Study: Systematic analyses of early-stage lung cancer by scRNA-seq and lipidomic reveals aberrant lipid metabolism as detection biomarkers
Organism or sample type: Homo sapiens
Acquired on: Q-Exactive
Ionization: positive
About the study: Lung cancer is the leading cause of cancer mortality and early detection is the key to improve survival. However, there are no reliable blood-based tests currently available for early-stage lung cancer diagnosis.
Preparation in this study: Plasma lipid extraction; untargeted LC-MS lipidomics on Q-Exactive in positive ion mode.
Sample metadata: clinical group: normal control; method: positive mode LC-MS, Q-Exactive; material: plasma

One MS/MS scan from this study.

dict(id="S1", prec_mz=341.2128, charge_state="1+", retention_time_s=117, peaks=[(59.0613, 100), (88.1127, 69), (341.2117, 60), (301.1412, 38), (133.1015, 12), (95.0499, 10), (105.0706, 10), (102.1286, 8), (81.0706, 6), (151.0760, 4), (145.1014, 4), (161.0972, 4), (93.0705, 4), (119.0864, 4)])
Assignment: Small ions: 105.0706 C8H9+, 102.1286 C6H16N+, 88.1127 C5H14N+, 81.0706 C6H9+, 59.0613 C2H7N2+. No formula scored well. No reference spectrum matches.
